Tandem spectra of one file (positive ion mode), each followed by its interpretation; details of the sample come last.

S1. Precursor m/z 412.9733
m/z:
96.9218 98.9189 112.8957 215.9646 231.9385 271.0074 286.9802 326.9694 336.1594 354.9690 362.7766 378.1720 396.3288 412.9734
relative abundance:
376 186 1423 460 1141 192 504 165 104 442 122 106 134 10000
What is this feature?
Reads as inorganic or metal-containing ion. Elutes at 0.3 min.

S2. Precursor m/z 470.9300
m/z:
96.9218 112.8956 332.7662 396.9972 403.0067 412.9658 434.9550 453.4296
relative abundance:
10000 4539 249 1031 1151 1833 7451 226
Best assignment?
Reads as inorganic or metal-containing ion. Elutes at 0.3 min.

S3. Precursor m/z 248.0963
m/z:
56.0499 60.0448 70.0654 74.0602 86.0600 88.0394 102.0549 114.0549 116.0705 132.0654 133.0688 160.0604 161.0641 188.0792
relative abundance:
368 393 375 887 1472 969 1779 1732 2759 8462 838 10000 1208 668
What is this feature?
Tentative composition C9H15N2O6+. The selected precursor is its M+1 isotope peak. Elutes at 0.6 min.

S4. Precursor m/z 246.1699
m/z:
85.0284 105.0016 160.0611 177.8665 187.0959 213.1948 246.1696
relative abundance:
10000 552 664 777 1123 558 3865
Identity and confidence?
Tentative composition C12H24NO4+. Elutes at 1.7 min.
Peak formulas, by exact mass: m/z 85.0284 C4H5O2+ (loss of C8H19NO2); m/z 160.0611 C6H10NO4+ (loss of C6H14); m/z 187.0959 C9H15O4+ (loss of C3H9N); m/z 246.1696 C12H24NO4+ (precursor)

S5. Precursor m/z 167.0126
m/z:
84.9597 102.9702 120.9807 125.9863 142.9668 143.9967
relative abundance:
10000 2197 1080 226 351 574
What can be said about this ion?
Probably not a sample metabolite as such: calcium adduct ion, CaC5H7N2O2+. Elutes at 2.5 min.

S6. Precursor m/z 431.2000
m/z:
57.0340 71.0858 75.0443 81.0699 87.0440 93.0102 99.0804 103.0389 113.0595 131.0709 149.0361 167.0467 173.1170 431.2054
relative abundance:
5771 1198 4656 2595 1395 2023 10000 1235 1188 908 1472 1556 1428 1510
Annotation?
By mass alone: 173.1170 C9H17O3+, 113.0595 C6H9O2+, 103.0389 C4H7O3+, 99.0804 C6H11O+, 87.0440 C4H7O2+, 81.0699 C6H9+, 75.0443 C3H7O2+, 71.0858 C5H11+, 57.0340 C3H5O+. No confident formula. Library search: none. Elutes at 3.4 min.

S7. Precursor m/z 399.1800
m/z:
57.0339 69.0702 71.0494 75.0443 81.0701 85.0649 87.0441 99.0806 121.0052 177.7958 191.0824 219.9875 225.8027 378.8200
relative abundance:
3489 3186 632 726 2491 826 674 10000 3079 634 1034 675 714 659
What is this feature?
By mass alone: 99.0806 C6H11O+, 87.0441 C4H7O2+, 85.0649 C5H9O+, 81.0701 C6H9+, 75.0443 C3H7O2+, 71.0494 C4H7O+, 69.0702 C5H9+, 57.0339 C3H5O+. No confident formula. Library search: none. Elutes at 3.4 min.

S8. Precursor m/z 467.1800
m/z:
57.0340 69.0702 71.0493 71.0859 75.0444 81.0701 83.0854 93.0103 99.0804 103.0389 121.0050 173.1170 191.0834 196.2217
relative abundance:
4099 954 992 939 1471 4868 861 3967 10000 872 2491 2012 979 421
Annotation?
Ranked ion formulas (unconfirmed): C21H33NaO8P+ (91% of fragment height). The first would be C21H33O8P as [M+Na]+. Under C21H33NaO8P+: fragment formulas: 173.1170 C9H17O3+, 103.0389 C4H7O3+, 99.0804 C6H11O+, 83.0854 C6H11+, 81.0701 C6H9+, 75.0444 C3H7O2+, 71.0859 C5H11+, 71.0493 C4H7O+, 69.0702 C5H9+, 57.0340 C3H5O+. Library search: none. Elutes at 3.6 min.

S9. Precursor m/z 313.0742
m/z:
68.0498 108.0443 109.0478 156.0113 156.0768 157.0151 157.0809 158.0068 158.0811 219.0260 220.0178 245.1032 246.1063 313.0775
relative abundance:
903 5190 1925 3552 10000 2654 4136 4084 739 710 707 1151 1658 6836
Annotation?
By mass alone: 156.0768 C6H10N3O2+, 108.0443 C6H6NO+, 68.0498 C4H6N+. No confident formula. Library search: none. Elutes at 3.6 min.

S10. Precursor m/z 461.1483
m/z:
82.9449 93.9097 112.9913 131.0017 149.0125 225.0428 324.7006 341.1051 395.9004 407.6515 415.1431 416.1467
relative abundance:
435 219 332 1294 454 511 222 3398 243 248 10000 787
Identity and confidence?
Losses from the precursor: CH2O2 to 415.1431. Ranked ion formulas (unconfirmed): C21H25N4O6S+ (71% of fragment height). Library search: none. Elutes at 4.0 min.

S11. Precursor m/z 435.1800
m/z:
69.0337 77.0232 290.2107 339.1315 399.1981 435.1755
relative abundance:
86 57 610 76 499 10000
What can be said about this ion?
By mass alone: 77.0232 C2H5O3+, 69.0337 C4H5O+. No confident formula. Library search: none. Elutes at 4.1 min.

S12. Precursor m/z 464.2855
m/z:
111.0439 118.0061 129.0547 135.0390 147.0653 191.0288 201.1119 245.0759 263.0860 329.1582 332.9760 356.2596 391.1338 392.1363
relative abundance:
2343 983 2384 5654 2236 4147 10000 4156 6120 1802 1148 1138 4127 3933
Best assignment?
By mass alone: 147.0653 C6H11O4+, 129.0547 C6H9O3+, 111.0439 C6H7O2+. No confident formula. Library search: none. Elutes at 4.3 min.

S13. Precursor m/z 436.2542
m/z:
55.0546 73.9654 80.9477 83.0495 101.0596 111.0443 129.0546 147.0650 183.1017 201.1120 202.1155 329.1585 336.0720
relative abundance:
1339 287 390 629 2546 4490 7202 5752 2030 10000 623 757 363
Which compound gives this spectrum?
[M+NH4]+ of C20H34O9, probably (AA-BD)2 linear, O=C(O)CCCCC(=O)OCCCCOC(=O)CCCCC(=O)OCCCCO. Elutes at 4.3 min.
Peak formulas, by exact mass: m/z 55.0546 C4H7+; m/z 83.0495 C5H7O+; m/z 101.0596 C5H9O2+ (piece *CCCCC(=O)O); m/z 111.0443 C6H7O2+; m/z 129.0546 C6H9O3+; m/z 147.0650 C6H11O4+ (piece *OC(=O)CCCCC(=O)O); m/z 183.1017 C10H15O3+; m/z 201.1120 C10H17O4+
Candidates for C20H34O9 [M+NH4]+, with the chance of each: (AA-BD)2 linear, O=C(O)CCCCC(=O)OCCCCOC(=O)CCCCC(=O)OCCCCO 0.82; something else 0.18

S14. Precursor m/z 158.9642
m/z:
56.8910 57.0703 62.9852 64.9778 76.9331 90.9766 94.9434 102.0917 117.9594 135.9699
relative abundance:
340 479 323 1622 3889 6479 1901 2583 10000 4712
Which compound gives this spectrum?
Reads as inorganic or metal-containing ion. Elutes at 8.4 min.

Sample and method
Species: Homo sapiens
Mass spectrometer: Q Exactive
Sample: method: C18 positive mode Q Exactive; time: Visit1; material: blood plasma; sampling clock time: 17:20; clinical group: sleep deprivation; extract: methanol-water (4:1)
Study: ONR Primary - Human-Plasma
Repository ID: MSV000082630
